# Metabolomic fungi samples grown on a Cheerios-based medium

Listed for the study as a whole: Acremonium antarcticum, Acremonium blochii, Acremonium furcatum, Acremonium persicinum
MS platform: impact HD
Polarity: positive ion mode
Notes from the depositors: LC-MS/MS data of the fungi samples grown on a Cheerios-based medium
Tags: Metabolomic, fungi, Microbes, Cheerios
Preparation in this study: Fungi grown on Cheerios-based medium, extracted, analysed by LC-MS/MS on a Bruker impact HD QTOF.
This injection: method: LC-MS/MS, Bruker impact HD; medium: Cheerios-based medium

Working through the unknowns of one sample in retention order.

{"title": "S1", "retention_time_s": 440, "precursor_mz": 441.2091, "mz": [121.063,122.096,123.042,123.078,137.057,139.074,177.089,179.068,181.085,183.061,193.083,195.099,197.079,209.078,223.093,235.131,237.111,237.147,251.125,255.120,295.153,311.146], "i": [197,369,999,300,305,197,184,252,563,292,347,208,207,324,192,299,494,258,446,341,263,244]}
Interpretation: Ion formula probably C20H34NaO9+. This scan alone may not settle the call. Estimated probability 0.77.
Assigned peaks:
- 121.063 = C6H10NaO+
- 137.057 = C6H10NaO2+
- 139.074 = C8H11O2+
- 177.089 = C9H14NaO2+
- 179.068 = C8H12NaO3+
- 181.085 = C10H13O3+
- 193.083 = C9H14NaO3+
- 195.099 = C9H16NaO3+
- 209.078 = C9H14NaO4+
- 223.093 = C10H16NaO4+
- 251.125 = C12H20NaO4+ (C8H14O5 lost)

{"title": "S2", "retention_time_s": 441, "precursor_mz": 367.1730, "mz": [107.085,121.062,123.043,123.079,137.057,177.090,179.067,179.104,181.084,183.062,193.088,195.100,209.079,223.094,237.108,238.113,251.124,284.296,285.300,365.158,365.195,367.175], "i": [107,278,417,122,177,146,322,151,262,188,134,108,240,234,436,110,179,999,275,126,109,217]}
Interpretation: Ion formula probably C19H27O7+. This scan alone may not settle the call. Much of the strong signal is not assigned to this ion.

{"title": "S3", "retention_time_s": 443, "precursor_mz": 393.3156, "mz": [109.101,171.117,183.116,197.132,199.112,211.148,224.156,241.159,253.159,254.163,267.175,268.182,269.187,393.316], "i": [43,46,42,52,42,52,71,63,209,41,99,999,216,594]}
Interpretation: Likely formula C28H40O ([M+H]+, ion C28H41O+). This scan alone may not settle the call. Estimated probability 0.77.
Assigned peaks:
- 109.101 = C8H13+
- 171.117 = C13H15+
- 183.116 = C14H15+
- 197.132 = C15H17+ (C13H24O lost)
- 199.112 = C14H15O+ (C14H26 lost)
- 211.148 = C16H19+ (C12H22O lost)
- 241.159 = C17H21O+ (C11H20 lost)
- 253.159 = C18H21O+ (C10H20 lost)
- 267.175 = C19H23O+ (C9H18 lost)
- 393.316 = precursor
Possible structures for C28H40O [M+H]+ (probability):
- 0.30 ergosta-4,6,8,22-tetraen-3-one, CC(C)C(C)C=CC(C)C1CCC2C3=C(CCC21C)C1(C)CCC(=O)C=C1C=C3
- 0.70 other

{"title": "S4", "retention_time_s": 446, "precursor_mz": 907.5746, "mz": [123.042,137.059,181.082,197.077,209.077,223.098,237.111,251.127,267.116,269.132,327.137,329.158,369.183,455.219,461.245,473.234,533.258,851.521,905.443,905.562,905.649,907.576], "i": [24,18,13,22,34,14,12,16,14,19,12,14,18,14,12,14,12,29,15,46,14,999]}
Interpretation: Likely formula C48H84O14 ([M+Na]+, ion C48H84NaO14+). Estimated probability 0.71.
Assigned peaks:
- 137.059 = C8H9O2+
- 181.082 = C8H14NaO3+
- 197.077 = C8H14NaO4+
- 209.077 = C9H14NaO4+
- 269.132 = C21H17+
- 907.576 = precursor
Possible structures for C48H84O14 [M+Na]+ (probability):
- 0.43 Alborixin, CCC1OC(C2(C)CC(C)C(O)(C3(C)CCC(C(O)C4(O)OC(CC5(O)OC(C(C)C(O)CC6OC(C(C)C(=O)O)C(C)CC6C)CCC5C)C(C)CC4C)O3)O2)CCC1(C)O
- 0.19 CCC1OC(C2(C)CC(C)C(O)(C3(C)CCC(C(OC)C4(O)OC(CC5(O)OC(C(C)C(O)CC6CCC(C)C(C(C)C(=O)O)O6)CCC5C)C(C)CC4C)O3)O2)CCC1(C)O
- 0.38 other

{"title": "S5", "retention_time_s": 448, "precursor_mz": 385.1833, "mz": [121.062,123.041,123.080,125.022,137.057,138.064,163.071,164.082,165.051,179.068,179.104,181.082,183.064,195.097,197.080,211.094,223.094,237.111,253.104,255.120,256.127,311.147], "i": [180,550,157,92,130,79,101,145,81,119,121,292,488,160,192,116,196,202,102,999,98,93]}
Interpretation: Ion formula probably C17H30NaO8+. Estimated probability 0.60.
Assigned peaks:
- 121.062 = C6H10NaO+
- 125.022 = C6H5O3+
- 137.057 = C6H10NaO2+
- 165.051 = C7H10NaO3+
- 179.068 = C8H12NaO3+
- 179.104 = C9H16NaO2+
- 181.082 = C8H14NaO3+
- 197.080 = C10H13O4+ (C7H17NaO4 lost)
- 223.094 = C10H16NaO4+ (C7H14O4 lost)
- 237.111 = C11H18NaO4+ (C6H12O4 lost)
- 253.104 = C11H18NaO5+ (C6H12O3 lost)

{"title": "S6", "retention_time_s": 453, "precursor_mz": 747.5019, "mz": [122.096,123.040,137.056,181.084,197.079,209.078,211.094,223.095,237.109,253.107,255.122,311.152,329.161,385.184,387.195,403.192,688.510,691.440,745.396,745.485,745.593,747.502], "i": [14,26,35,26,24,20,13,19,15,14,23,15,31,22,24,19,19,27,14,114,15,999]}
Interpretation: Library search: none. No formula scored well. Losses from the precursor: C4H8 to 691.440. Fragments with one fitting formula: 122.096 C8H12N+.

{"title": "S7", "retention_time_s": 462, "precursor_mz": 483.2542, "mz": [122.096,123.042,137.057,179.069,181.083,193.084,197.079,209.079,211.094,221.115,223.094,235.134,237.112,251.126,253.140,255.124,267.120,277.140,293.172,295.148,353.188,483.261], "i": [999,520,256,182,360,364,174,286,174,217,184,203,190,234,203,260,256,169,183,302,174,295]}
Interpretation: Ion formula probably C23H40NaO9+. This scan alone may not settle the call. Estimated probability 0.53.
Assigned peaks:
- 137.057 = C6H10NaO2+
- 181.083 = C8H14NaO3+
- 193.084 = C9H14NaO3+
- 211.094 = C9H16NaO4+
- 235.134 = C14H19O3+
- 237.112 = C13H17O4+
- 253.140 = C12H22NaO4+
- 255.124 = C13H19O5+
- 267.120 = C12H20NaO5+
- 277.140 = C14H22NaO4+

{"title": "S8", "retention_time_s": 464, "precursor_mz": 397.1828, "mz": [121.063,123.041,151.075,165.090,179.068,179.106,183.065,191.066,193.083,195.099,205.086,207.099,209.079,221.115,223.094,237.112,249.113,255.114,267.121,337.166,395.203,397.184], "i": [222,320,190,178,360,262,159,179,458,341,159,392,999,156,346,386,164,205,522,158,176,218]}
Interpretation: Likely formula C18H30O8 ([M+Na]+, ion C18H30NaO8+). This scan alone may not settle the call. Estimated probability 0.80.
Assigned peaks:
- 121.063 = C6H10NaO+
- 151.075 = C9H11O2+
- 165.090 = C10H13O2+
- 179.068 = C8H12NaO3+
- 179.106 = C11H15O2+
- 183.065 = C9H11O4+
- 191.066 = C9H12NaO3+
- 193.083 = C9H14NaO3+
- 195.099 = C9H16NaO3+
- 205.086 = C12H13O3+ (C6H17NaO5 lost)
- 207.099 = C10H16NaO3+ (C8H14O5 lost)
- 223.094 = C10H16NaO4+ (C8H14O4 lost)
- 237.112 = C13H17O4+ (C5H13NaO4 lost)
- 337.166 = C18H25O6+ (H5NaO2 lost)
- 397.184 = precursor
